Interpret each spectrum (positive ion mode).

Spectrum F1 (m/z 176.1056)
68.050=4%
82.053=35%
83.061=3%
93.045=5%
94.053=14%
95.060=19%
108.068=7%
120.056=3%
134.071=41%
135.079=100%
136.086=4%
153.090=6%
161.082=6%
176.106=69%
Best ion formula, uncertain: C9H15NNaO+. This ion alone may not settle the call. Retention time: 6.5 min.

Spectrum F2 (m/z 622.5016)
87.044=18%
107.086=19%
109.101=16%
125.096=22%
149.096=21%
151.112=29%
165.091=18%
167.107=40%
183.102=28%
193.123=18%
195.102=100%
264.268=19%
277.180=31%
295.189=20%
Small ions: 149.096 C10H13O+, 109.101 C8H13+, 107.086 C8H11+, 87.044 C4H7O2+. Ranked ion formulas (unconfirmed): C37H68NO6+ 0.37. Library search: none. Retention time: 6.5 min.

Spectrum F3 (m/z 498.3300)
59.050=13% = C3H7O+
70.066=40%
87.044=100% = C4H7O2+
112.087=29%
203.129=2%
386.377=2%
Best ion formula, uncertain: C23H48NO10+. A better scan would help confirm this. Retention time: 6.5 min.

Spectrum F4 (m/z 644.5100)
57.070=43% = C4H9+
81.070=13% = C6H9+
83.086=14% = C6H11+
97.101=25% = C7H13+
109.101=17% = C8H13+
125.096=30%
127.112=22% = C8H15O+
189.112=28% = C9H17O4+
227.128=100% = C12H19O4+
228.131=16%
371.243=55% = C20H35O6+
439.380=28% = C27H51O4+
483.368=14% = C28H51O6+
609.473=15% = C36H65O7+ (H2O + NH3 lost)
C36H70NO8+; most likely C36H66O8 as [M+NH4]+. No structure assigned. Likely class: Glycerolipids. Retention time: 6.7 min.

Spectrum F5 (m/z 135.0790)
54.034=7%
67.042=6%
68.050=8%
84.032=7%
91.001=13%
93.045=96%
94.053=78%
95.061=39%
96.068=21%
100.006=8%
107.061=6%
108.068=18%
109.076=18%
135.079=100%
Losses from the precursor: HCN to 108.068. Small ions: 107.061 C6H7N2+, 95.061 C5H7N2+, 93.045 C5H5N2+, 68.050 C4H6N+. No formula scored well. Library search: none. Retention time: 6.4 min.

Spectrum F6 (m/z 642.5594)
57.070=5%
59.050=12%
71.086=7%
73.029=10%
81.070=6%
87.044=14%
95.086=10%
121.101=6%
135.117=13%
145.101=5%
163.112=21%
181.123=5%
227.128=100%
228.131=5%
Small ions: 163.112 C11H15O+, 145.101 C11H13+, 135.117 C10H15+, 95.086 C7H11+, 87.044 C4H7O2+, 81.070 C6H9+, 73.029 C3H5O2+, 71.086 C5H11+, 59.050 C3H7O+. No formula scored well. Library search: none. Retention time: 6.6 min.

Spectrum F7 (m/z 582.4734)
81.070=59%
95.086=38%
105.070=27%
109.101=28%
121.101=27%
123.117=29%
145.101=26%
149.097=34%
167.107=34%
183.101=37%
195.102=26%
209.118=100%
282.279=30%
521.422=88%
Ranked ion formulas (unconfirmed): C34H64NO6+ 0.85. If right, neutral C34H60O6, [M+NH4]+. Assuming C34H64NO6+: main product ions: 521.422 C32H57O5+, 282.279 C18H36NO+, 209.118 C12H17O3+, 195.102 C11H15O3+, 183.101 C10H15O3+, 167.107 C10H15O2+, 149.097 C10H13O+, 145.101 C11H13+, 123.117 C9H15+, 109.101 C8H13+, 105.070 C8H9+, 95.086 C7H11+, 81.070 C6H9+. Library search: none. Retention time: 6.4 min.

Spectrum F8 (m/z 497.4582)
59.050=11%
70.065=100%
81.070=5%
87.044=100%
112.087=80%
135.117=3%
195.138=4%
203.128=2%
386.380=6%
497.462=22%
Small ions: 112.087 C5H10N3+, 87.044 C4H7O2+, 81.070 C6H9+, 70.065 C4H8N+, 59.050 C3H7O+. Possible markers: 70.065 (proline immonium). No formula scored well. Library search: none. Retention time: 6.6 min.

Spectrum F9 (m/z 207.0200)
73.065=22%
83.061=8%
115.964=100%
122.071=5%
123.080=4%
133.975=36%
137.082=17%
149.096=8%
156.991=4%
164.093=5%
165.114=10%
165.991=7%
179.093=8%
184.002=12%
No formula scored well. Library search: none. Retention time: 6.5 min.

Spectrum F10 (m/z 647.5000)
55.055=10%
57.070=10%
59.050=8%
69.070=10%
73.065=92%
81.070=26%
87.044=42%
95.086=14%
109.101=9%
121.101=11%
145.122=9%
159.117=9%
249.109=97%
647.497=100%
Small ions: 159.117 C12H15+, 109.101 C8H13+, 95.086 C7H11+, 87.044 C4H7O2+, 81.070 C6H9+, 73.065 C4H9O+, 69.070 C5H9+, 59.050 C3H7O+, 57.070 C4H9+, 55.055 C4H7+. Ranked ion formulas (unconfirmed): C38H67N2O6+ 0.30. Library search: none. Retention time: 6.6 min.

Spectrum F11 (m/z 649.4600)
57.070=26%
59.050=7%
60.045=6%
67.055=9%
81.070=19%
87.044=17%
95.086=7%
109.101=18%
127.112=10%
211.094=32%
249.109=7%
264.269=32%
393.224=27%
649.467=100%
Small ions: 109.101 C8H13+, 95.086 C7H11+, 87.044 C4H7O2+, 81.070 C6H9+, 67.055 C5H7+, 60.045 C2H6NO+, 59.050 C3H7O+, 57.070 C4H9+. No formula scored well. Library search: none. Retention time: 6.7 min.

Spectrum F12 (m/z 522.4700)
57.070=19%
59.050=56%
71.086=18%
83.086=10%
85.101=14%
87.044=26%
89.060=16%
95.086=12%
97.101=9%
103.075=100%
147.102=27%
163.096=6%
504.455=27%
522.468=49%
Small ions: 97.101 C7H13+, 95.086 C7H11+, 89.060 C4H9O2+, 87.044 C4H7O2+, 85.101 C6H13+, 83.086 C6H11+, 71.086 C5H11+, 59.050 C3H7O+, 57.070 C4H9+. Possible markers: 89.060 (polyethylene glycol unit). No formula scored well. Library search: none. Retention time: 6.5 min.

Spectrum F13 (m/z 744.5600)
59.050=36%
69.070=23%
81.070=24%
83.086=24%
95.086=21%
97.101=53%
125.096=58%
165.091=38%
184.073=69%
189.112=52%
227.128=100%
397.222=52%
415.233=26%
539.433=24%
Small ions: 97.101 C7H13+, 95.086 C7H11+, 83.086 C6H11+, 81.070 C6H9+, 69.070 C5H9+, 59.050 C3H7O+. No formula scored well. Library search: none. Retention time: 6.4 min.

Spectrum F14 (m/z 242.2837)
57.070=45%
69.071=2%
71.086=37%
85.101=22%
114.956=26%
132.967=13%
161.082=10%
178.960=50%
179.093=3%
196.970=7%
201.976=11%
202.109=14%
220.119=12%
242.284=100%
Composition C16H36N+; not identified further. Retention time: 6.7 min.

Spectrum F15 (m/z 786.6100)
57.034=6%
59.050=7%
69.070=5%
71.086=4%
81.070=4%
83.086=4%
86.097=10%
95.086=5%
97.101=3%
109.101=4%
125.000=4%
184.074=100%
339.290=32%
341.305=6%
Small ions: 95.086 C7H11+, 86.097 C5H12N+, 59.050 C3H7O+, 57.034 C3H5O+. No formula scored well. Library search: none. Retention time: 6.6 min.

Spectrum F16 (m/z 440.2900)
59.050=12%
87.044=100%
Small ions: 87.044 C4H7O2+, 59.050 C3H7O+. Ranked ion formulas (unconfirmed): C24H43NO4P+ 0.13. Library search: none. Retention time: 6.6 min.

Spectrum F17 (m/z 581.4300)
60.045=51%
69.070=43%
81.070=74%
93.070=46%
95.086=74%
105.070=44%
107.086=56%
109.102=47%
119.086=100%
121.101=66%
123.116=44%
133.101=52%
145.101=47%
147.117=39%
Small ions: 147.117 C11H15+, 145.101 C11H13+, 123.116 C9H15+, 119.086 C9H11+, 109.102 C8H13+, 107.086 C8H11+, 105.070 C8H9+, 95.086 C7H11+, 93.070 C7H9+, 81.070 C6H9+, 69.070 C5H9+, 60.045 C2H6NO+. Ranked ion formulas (unconfirmed): C36H57N2O4+ 0.31. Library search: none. Retention time: 6.8 min.

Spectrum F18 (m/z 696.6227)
59.050=54% = C3H7O+
81.070=39% = C6H9+
87.044=41% = C4H7O2+
125.096=30%
127.112=44% = C8H15O+
133.101=30%
141.091=31% = C8H13O2+
149.096=29% = C10H13O+
151.112=100% = C10H15O+
165.127=26% = C11H17O+
193.159=32% = C13H21O+
221.154=62% = C14H21O2+
303.231=54%
321.242=95%
A weak lead: Cer 44:3;O2, C44H83NO3, [M+Na]+. This ion alone may not settle the call. Retention time: 6.8 min.

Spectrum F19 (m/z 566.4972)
57.070=13% = C4H9+
59.050=52% = C3H7O+
71.086=16% = C5H11+
85.101=19% = C6H13+
87.044=17% = C4H7O2+
89.060=21%
103.075=100% = C5H11O2+
147.102=30% = C7H15O3+
281.295=11%
282.278=33% = C18H36NO+
283.282=12%
309.325=10%
310.309=30%
311.313=9%
Best ion formula, uncertain: C31H68NO7+. Retention time: 6.5 min.

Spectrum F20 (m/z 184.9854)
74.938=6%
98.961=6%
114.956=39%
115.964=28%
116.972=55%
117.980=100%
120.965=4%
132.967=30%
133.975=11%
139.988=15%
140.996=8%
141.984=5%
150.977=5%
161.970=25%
Reads as inorganic or metal-containing ion. Retention time: 6.7 min.

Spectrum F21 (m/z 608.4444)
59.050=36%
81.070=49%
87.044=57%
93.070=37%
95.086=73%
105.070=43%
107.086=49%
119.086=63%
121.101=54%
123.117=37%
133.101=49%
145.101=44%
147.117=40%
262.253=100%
Small ions: 147.117 C11H15+, 145.101 C11H13+, 123.117 C9H15+, 119.086 C9H11+, 107.086 C8H11+, 105.070 C8H9+, 95.086 C7H11+, 93.070 C7H9+, 87.044 C4H7O2+, 81.070 C6H9+, 59.050 C3H7O+. Ranked ion formulas (unconfirmed): C42H58NO2+ 0.16. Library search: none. Retention time: 6.8 min.

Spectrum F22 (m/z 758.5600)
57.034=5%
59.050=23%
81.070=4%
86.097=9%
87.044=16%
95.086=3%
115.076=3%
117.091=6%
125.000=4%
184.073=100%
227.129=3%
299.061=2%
Small ions: 117.091 C6H13O2+, 87.044 C4H7O2+, 86.097 C5H12N+, 59.050 C3H7O+. No formula scored well. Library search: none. Retention time: 6.6 min.

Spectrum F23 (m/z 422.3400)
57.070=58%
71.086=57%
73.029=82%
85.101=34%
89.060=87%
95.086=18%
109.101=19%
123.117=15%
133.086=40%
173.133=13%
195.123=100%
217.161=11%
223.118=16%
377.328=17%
Small ions: 173.133 C13H17+, 123.117 C9H15+, 109.101 C8H13+, 95.086 C7H11+, 89.060 C4H9O2+, 85.101 C6H13+, 73.029 C3H5O2+, 71.086 C5H11+, 57.070 C4H9+. Possible markers: 89.060 (polyethylene glycol unit). No formula scored well. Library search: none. Retention time: 6.4 min.

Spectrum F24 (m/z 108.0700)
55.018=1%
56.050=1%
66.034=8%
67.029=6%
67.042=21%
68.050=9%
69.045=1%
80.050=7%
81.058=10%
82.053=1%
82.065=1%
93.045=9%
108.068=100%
Small ions: 93.045 C5H5N2+, 80.050 C5H6N+, 68.050 C4H6N+, 67.029 C3H3N2+, 66.034 C4H4N+. No formula scored well. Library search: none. Retention time: 6.4 min.

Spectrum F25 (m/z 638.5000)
55.055=33% = C4H7+
73.065=100% = C4H9O+
81.070=45% = C6H9+
87.044=33% = C4H7O2+
93.070=26% = C7H9+
95.086=34% = C7H11+
99.044=28% = C5H7O2+
109.101=32% = C8H13+
149.096=33% = C10H13O+
167.106=27% = C10H15O2+
183.102=29% = C10H15O3+
262.252=46% = C18H32N+
263.256=28%
293.175=52% = C17H25O4+
Best ion formula, uncertain: C37H68NO7+. Retention time: 6.4 min.

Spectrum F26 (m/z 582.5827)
57.070=16% = C4H9+
60.045=26% = C2H6NO+
81.070=30% = C6H9+
95.086=30% = C7H11+
97.101=15% = C7H13+
109.101=18% = C8H13+
123.117=24% = C9H15+
133.101=14%
280.299=34% = C19H38N+
282.279=19% = C18H36NO+
284.294=43% = C18H38NO+
298.310=56% = C19H40NO+
564.572=100% = C37H74NO2+ (H2O lost)
565.576=16%
Likely the lipid Cer 37:0;O2 (C37H75NO3, [M+H]+). Retention time: 6.7 min.

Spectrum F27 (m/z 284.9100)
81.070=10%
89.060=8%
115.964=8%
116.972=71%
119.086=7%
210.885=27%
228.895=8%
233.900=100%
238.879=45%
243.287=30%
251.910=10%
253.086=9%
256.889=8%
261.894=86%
Reads as inorganic or metal-containing ion. Retention time: 6.8 min.

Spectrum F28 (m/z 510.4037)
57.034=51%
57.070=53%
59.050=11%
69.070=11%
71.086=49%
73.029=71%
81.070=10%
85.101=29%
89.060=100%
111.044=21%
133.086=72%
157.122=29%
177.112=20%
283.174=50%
Small ions: 157.122 C9H17O2+, 111.044 C6H7O2+, 89.060 C4H9O2+, 85.101 C6H13+, 81.070 C6H9+, 73.029 C3H5O2+, 71.086 C5H11+, 69.070 C5H9+, 59.050 C3H7O+, 57.070 C4H9+, 57.034 C3H5O+. Possible markers: 89.060 (polyethylene glycol unit). No formula scored well. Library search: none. Retention time: 6.7 min.

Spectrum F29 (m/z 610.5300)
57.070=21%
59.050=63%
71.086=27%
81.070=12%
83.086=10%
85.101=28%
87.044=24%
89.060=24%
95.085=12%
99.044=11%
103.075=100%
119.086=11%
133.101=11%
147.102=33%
Small ions: 119.086 C9H11+, 103.075 C5H11O2+, 95.085 C7H11+, 89.060 C4H9O2+, 87.044 C4H7O2+, 85.101 C6H13+, 83.086 C6H11+, 81.070 C6H9+, 71.086 C5H11+, 59.050 C3H7O+, 57.070 C4H9+. Possible markers: 89.060 (polyethylene glycol unit). Ranked ion formulas (unconfirmed): C37H73NO3P+ 0.10. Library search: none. Retention time: 6.5 min.

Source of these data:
Organism: Homo sapiens
Instrument: Q Exactive
Preparation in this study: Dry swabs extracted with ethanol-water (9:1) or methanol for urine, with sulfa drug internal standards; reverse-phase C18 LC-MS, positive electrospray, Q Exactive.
Clinical group: healthy
Method: C18 positive ESI, Q Exactive
Extract: ethanol-water (9:1)
Material: anal region
Study: Amerindians UrbanizationGradient
MassIVE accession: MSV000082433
